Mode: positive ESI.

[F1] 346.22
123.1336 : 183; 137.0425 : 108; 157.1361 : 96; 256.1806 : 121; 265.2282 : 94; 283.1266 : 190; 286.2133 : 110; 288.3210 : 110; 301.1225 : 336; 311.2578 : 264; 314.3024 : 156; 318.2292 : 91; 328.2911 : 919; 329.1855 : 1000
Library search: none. No confident formula. RT 5.7 min.

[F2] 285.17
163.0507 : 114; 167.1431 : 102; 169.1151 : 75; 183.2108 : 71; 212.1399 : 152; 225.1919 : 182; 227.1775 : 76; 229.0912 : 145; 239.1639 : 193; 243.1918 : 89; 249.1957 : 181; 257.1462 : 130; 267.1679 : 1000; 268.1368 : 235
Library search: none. No confident formula. Low-mass fragments fit 167.1431 C11H19O+. RT 7.5 min.

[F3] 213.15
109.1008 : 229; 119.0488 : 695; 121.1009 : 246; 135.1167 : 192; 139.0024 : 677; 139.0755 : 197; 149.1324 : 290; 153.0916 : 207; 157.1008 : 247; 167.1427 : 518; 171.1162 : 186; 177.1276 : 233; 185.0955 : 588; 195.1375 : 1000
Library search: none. No confident formula. Low-mass fragments fit 171.1162 C13H15+, 167.1427 C11H19O+, 157.1008 C12H13+, 149.1324 C11H17+, 139.0755 C8H11O2+, 135.1167 C10H15+, 121.1009 C9H13+, 109.1008 C8H13+. RT 6.1 min.

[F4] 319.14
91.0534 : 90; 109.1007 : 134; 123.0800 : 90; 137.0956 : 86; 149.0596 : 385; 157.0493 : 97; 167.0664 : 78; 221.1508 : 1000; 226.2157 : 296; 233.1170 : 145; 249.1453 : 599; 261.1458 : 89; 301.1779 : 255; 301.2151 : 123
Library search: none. No confident formula. Low-mass fragments fit 157.0493 C7H9O4+, 137.0956 C9H13O+, 123.0800 C8H11O+, 109.1007 C8H13+, 91.0534 C7H7+. RT 6.6 min.

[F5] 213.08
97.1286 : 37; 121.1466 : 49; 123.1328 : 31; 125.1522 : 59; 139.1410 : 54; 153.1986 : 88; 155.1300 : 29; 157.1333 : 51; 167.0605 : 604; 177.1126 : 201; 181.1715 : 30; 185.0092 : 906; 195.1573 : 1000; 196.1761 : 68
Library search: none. No confident formula. RT 7.5 min.

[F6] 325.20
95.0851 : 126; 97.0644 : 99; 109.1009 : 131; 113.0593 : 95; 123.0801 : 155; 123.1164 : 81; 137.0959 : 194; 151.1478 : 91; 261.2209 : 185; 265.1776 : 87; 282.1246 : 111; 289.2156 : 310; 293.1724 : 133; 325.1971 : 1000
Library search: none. No confident formula. Low-mass fragments fit 151.1478 C11H19+, 137.0959 C9H13O+, 123.1164 C9H15+, 123.0801 C8H11O+, 113.0593 C6H9O2+, 109.1009 C8H13+, 97.0644 C6H9O+, 95.0851 C7H11+. RT 6.5 min.

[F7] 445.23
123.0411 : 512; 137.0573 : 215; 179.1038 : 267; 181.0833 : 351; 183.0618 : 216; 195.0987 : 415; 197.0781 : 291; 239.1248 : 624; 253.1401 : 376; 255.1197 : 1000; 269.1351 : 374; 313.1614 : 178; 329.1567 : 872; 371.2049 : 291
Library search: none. No confident formula. RT 6.5 min.

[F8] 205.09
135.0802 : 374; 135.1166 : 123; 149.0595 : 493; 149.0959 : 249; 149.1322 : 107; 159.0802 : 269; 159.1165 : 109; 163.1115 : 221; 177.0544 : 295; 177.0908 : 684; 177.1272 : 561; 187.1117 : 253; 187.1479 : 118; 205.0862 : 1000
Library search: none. No confident formula. Low-mass fragments fit 159.1165 C12H15+. RT 6.1 min.

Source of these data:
Source: Homo sapiens
MS platform: LTQ Orbitrap Velos
Study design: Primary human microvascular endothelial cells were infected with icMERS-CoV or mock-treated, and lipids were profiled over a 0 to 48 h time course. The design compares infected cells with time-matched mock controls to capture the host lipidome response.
Sample: extract: MPLEx chloroform phase (lipids); treatment: icMERS-CoV infection; time: 0 h; method: lipidomics, positive mode, HSS T3 column, LTQ Orbitrap Velos; material: primary human microvascular endothelial cells
Title: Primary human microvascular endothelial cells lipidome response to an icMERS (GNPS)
Tags: omics, lipidomics, MERS-CoV
